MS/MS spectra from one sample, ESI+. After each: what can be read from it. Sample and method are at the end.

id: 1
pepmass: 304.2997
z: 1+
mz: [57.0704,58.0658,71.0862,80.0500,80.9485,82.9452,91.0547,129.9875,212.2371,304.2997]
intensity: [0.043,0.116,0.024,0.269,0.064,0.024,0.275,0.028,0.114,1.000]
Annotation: [M]+ of C21H38N; probably Benzododecinium, CCCCCCCCCCCC[N+](C)(C)Cc1ccccc1 or a near isomer. Retention 11.4 min.
Structure candidates for C21H38N [M]+, most likely first: 71% Benzododecinium, CCCCCCCCCCCC[N+](C)(C)Cc1ccccc1 | 6% Cetylpyridinium, CCCCCCCCCCCCCCCC[n+]1ccccc1 | 23% none of these
Peak formulas, by exact mass: 57.0704 C4H9+ | 58.0658 C3H8N+ | 71.0862 C5H11+ | 80.0500 C5H6N+ | 91.0547 C7H7+ | 212.2371 C14H30N+ (loss of C7H8) | 304.2997 C21H38N+ precursor

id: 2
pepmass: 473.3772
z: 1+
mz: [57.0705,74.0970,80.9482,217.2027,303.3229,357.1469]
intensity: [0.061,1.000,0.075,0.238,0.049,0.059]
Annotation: Small ions: 74.0970 C4H12N+, 57.0705 C4H9+. Ranked ion formulas (unconfirmed): C26H53N2O3S+ (50% of fragment height). Retention 11.4 min.

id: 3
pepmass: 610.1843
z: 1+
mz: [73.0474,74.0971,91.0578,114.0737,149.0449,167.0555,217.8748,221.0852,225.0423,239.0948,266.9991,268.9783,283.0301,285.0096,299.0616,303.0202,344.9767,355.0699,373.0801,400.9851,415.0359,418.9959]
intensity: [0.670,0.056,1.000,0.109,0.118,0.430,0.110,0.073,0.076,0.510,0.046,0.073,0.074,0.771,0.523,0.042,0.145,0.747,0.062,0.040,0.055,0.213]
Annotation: Reads as siloxane background ion. Retention 11.4 min.

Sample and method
Source given for the study: environmental samples
Instrument: Q Exactive
Run details: material: seawater dissolved organic matter (PPL extract); setting: shipboard incubation experiment; method: LC-MS/MS positive mode, Q Exactive
Data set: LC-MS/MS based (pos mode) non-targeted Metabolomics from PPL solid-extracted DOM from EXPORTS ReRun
